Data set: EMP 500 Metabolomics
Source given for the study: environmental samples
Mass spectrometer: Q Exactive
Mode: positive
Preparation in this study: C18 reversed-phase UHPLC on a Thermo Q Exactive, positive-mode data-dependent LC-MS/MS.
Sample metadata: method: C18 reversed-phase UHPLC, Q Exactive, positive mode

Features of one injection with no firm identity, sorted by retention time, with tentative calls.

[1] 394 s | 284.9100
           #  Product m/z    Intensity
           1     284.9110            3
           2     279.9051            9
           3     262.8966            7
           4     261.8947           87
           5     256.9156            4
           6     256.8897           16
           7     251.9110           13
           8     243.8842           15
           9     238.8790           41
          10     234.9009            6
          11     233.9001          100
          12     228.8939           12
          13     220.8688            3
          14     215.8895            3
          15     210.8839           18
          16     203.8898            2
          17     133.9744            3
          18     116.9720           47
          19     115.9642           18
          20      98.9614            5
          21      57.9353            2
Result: Reads as inorganic or metal-containing ion. Confidence 0.80.

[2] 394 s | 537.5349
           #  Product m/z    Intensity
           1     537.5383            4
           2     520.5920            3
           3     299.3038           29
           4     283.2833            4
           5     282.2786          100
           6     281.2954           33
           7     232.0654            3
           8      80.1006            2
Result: [M+H]+ of C34H68N2O2; a weak lead is N-[2-(hexadecanoylamino)ethyl]hexadecanamide, CCCCCCCCCCCCCCCC(=O)NCCNC(=O)CCCCCCCCCCCCCCC or something close to it. Confidence 0.68.
Fragment ions: 281.2954 = C18H37N2+; 282.2786 = C18H36NO+; 537.5383 = C34H69N2O2+ precursor
Ranked candidates for C34H68N2O2 [M+H]+: 68% N-[2-(hexadecanoylamino)ethyl]hexadecanamide, CCCCCCCCCCCCCCCC(=O)NCCNC(=O)CCCCCCCCCCCCCCC; 32% not listed

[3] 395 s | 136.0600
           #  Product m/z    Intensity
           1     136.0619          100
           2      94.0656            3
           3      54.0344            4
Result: Tentative composition C4H10NO4+. This scan alone may not settle the call. Confidence 0.80.
Fragment ions: 54.0344 = C3H4N+ (loss of CH6O4); 136.0619 = C4H10NO4+ precursor
Ranked candidates for C4H6O4 [M+NH4]+: 16% Succinic acid, O=C(O)CCC(=O)O; 84% not listed

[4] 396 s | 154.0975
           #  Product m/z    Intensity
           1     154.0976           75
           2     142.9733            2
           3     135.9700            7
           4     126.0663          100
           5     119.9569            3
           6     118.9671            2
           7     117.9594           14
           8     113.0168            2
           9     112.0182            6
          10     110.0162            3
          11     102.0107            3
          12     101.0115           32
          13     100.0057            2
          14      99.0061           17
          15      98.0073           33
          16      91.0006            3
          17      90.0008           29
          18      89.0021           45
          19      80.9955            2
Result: Ion C7H12N3O+, likely [M+H]+ of C7H11N3O; structure open.

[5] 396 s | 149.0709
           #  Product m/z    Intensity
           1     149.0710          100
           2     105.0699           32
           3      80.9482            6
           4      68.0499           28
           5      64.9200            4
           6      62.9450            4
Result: Ion C8H9N2O+, likely [M+H]+ of C8H8N2O; structure open.

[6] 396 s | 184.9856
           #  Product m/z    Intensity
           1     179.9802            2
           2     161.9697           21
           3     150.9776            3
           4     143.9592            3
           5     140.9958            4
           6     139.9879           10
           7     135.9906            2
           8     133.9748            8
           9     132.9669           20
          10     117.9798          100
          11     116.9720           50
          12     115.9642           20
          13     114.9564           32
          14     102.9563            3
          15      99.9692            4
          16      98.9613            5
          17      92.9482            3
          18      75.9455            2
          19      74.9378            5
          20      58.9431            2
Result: Reads as inorganic or metal-containing ion. Confidence 0.80.

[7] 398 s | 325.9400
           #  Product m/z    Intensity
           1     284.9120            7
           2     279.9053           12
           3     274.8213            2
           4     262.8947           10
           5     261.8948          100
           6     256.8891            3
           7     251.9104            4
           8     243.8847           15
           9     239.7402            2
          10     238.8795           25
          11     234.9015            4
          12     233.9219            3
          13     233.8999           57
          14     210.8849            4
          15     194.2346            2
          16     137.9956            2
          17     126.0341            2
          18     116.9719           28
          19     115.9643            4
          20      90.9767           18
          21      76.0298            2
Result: Reads as inorganic or metal-containing ion. Confidence 0.80.

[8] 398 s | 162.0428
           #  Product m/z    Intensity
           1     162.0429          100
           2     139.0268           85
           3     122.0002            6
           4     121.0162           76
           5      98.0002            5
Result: Likely calcium adduct ion: CaC2H10N4O2+. Confidence 0.67.

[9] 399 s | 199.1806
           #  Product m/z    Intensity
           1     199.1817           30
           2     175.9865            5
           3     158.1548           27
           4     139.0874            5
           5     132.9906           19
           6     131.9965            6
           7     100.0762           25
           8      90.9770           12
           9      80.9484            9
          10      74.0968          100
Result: Ion C11H23N2O+, likely [M+H]+ of C11H22N2O; structure open. Confidence 0.82.
Fragment ions: 74.0968 = C4H12N+; 100.0762 = C5H10NO+ (loss of C6H13N); 158.1548 = C9H20NO+ (loss of C2H3N); 199.1817 = C11H23N2O+ precursor
Ranked candidates for C11H22N2O [M+H]+: 36% 3-cyclohexyl-1,1-diethylurea, CCN(CC)C(=O)NC1CCCCC1; 64% not listed

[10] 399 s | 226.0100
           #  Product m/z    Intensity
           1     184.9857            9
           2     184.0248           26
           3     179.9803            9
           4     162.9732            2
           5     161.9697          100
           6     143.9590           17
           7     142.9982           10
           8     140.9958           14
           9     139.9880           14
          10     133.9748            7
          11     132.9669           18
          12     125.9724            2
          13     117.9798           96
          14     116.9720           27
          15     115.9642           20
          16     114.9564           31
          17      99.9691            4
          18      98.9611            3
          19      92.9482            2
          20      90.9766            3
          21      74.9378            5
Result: Reads as inorganic or metal-containing ion. Confidence 0.80.

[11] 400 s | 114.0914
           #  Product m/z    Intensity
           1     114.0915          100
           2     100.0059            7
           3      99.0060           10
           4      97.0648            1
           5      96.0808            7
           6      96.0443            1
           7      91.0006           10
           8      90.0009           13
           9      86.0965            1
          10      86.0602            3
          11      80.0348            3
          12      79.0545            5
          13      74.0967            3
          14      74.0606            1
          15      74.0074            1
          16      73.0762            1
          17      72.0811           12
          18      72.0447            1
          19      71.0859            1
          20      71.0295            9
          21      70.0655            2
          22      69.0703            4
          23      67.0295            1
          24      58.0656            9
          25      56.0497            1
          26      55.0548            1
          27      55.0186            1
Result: Ion C6H12NO+, likely [M+H]+ of C6H11NO; structure open.

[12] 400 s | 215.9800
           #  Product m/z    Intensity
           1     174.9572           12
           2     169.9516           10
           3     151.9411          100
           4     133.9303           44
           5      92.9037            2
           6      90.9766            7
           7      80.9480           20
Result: Reads as inorganic or metal-containing ion. Confidence 0.80.

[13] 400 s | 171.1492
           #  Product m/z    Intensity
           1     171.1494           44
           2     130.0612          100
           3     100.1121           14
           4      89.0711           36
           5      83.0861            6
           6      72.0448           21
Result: Ion C9H19N2O+, likely [M+H]+ of C9H18N2O; structure open.

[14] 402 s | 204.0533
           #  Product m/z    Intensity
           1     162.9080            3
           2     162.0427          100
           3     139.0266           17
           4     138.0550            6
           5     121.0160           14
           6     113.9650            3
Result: Ion C8H11KN3O+, likely [M+K]+ of C8H11N3O; structure open. Another ion of the same compound would help confirm this. Confidence 0.84.
Fragment ions: 121.0160 = C4H6KN2+ (loss of C4H5NO); 139.0266 = C4H8KN2O+ (loss of C4H3N); 162.0427 = C6H9KN3+ (loss of C2H2O)

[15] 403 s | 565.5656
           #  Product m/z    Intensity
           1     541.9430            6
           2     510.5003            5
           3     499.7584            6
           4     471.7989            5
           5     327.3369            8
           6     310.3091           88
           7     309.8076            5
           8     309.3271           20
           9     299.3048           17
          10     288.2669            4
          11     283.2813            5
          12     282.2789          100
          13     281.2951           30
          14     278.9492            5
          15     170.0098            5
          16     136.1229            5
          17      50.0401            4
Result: [M+H]+ of C36H72N2O2; probably N-[2-(hexadecanoylamino)ethyl]octadecanamide, CCCCCCCCCCCCCCCCCC(=O)NCCNC(=O)CCCCCCCCCCCCCCC or a near isomer. Confidence 0.72.
Fragment ions: 281.2951 = C18H37N2+; 282.2789 = C18H36NO+; 299.3048 = C18H39N2O+; 309.3271 = C20H41N2+; 310.3091 = C20H40NO+; 327.3369 = C20H43N2O+
Ranked candidates for C36H72N2O2 [M+H]+: 72% N-[2-(hexadecanoylamino)ethyl]octadecanamide, CCCCCCCCCCCCCCCCCC(=O)NCCNC(=O)CCCCCCCCCCCCCCC; 28% not listed

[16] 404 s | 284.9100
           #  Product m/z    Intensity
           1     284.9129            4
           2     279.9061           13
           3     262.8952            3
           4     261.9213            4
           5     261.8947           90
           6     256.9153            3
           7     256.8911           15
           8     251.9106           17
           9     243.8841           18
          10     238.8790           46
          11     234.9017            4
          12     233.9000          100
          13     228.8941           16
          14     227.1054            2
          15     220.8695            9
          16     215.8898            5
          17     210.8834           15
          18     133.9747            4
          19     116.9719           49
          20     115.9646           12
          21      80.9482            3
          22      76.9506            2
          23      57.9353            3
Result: Reads as inorganic or metal-containing ion. Confidence 0.80.

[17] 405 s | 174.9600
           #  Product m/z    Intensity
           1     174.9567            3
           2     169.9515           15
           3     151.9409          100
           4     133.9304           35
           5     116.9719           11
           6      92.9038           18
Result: Reads as inorganic or metal-containing ion. Confidence 0.80.

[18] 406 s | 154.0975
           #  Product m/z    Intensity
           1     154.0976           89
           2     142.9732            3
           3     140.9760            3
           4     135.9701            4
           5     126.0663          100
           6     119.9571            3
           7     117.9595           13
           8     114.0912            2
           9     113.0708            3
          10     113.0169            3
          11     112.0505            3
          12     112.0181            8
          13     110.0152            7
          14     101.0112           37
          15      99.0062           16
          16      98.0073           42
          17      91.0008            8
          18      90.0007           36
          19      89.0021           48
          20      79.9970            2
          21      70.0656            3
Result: Ion C7H12N3O+, likely [M+H]+ of C7H11N3O; structure open.

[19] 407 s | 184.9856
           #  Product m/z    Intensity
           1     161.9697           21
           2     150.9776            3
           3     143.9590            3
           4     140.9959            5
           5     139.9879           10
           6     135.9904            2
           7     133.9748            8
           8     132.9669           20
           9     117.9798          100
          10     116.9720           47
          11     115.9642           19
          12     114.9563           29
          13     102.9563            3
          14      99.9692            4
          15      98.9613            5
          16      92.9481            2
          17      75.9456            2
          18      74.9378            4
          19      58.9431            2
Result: Reads as inorganic or metal-containing ion. Confidence 0.80.
